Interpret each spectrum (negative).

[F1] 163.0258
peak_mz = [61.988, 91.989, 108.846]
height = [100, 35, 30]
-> Best ion formula, uncertain: C6H3N4O2-. This scan alone may not settle the call. The spectrum may be mixed. Eluted at 1241 s. Collision energy 53.

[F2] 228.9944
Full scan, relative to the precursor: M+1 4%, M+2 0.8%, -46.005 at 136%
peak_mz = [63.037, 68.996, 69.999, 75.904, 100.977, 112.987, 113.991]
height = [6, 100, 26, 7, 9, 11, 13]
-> Best ion formula, uncertain: C4H3F6O4-. This scan alone may not settle the call. Estimated probability 0.82. Eluted at 1244 s. Collision energy 53.
Peak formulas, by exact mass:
  68.996 = CF3-

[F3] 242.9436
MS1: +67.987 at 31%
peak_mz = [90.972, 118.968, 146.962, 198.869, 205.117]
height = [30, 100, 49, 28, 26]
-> Likely inorganic or metal-containing ion. Estimated probability 0.65. Eluted at 1244 s. Collision energy 53.

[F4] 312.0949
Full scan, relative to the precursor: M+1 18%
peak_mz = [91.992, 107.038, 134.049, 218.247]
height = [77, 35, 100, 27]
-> [M+HCOO]- of C10H13N5O4; best candidate, uncertain: Adenosine, Nc1ncnc2c1ncn2C1OC(CO)C(O)C1O. Estimated probability 0.68. Eluted at 1245 s. Collision energy 53.
Peak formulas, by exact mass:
  134.049 = C7H6N2O-•
  107.038 = C6H5NO-•
Possible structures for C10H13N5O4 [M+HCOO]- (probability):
  Adenosine, Nc1ncnc2c1ncn2C1OC(CO)C(O)C1O (0.68)
  other (0.32)

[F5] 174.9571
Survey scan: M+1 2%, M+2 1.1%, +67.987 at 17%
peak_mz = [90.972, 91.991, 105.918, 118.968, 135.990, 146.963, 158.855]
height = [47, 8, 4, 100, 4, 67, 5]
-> Reads as calcium adduct ion (CaC3H3O6-). Estimated probability 0.89. Eluted at 1247 s. Collision energy 53.

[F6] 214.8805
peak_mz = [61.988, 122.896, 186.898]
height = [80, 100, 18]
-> Likely inorganic or metal-containing ion. Estimated probability 0.80. Eluted at 1247 s. Collision energy 53.

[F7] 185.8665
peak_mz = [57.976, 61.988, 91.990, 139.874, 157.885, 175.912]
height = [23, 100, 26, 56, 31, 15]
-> Likely inorganic or metal-containing ion. This scan alone may not settle the call. Estimated probability 0.78. Eluted at 1251 s. Collision energy 53.

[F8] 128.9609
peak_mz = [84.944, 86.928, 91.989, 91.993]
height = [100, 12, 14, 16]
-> Likely inorganic or metal-containing ion. This scan alone may not settle the call. Estimated probability 0.78. The spectrum may be mixed. Eluted at 1254 s. Collision energy 53.

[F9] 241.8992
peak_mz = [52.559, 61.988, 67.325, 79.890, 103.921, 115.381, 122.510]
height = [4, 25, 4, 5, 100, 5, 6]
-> Likely inorganic or metal-containing ion. This scan alone may not settle the call. Estimated probability 0.78. Eluted at 1254 s. Collision energy 53.

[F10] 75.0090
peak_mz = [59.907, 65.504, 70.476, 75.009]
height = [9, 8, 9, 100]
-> Ion formula C2H3O3-; adduct and structure open. This scan alone may not settle the call. Eluted at 1257 s. Collision energy 53.

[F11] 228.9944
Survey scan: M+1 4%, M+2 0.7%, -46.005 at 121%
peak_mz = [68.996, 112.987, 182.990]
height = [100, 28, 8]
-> Best ion formula, uncertain: C4H3F6O4-. Estimated probability 0.84. Eluted at 1260 s. Collision energy 53.
Peak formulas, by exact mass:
  182.990 = C3HF6O2- loss of CH2O2
  68.996 = CF3-

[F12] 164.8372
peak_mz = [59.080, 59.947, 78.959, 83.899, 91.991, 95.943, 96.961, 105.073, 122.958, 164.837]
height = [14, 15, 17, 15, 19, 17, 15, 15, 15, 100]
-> Likely inorganic or metal-containing ion. Estimated probability 0.65. Eluted at 1260 s. Collision energy 53.

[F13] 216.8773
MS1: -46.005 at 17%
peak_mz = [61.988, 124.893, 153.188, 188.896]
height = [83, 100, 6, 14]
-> Likely inorganic or metal-containing ion. Estimated probability 0.80. Eluted at 1263 s. Collision energy 53.

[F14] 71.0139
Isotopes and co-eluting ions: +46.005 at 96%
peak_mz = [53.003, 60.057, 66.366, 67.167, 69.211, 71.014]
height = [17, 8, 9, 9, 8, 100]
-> Best ion formula, uncertain: C3H3O2-. This scan alone may not settle the call. Eluted at 1264 s. Collision energy 53.

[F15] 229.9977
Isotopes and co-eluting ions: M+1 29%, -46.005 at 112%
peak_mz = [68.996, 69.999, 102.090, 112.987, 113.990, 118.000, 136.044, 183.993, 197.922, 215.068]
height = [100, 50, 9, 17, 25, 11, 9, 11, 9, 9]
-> Best ion formula, uncertain: C4H3F6O4-. The selected precursor is its M+1 isotope peak. Eluted at 1266 s. Collision energy 53.

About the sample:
Species: Mus musculus
Mass spectrometer: Thermo Q Exactive Orbitrap
This injection: treatment: intracerebroventricular leptin; material: duodenum intestinal content; dose: 3 µg per mouse; time: 4 h after injection; treatment group: Leptin; sample source: Intestinal content
Title: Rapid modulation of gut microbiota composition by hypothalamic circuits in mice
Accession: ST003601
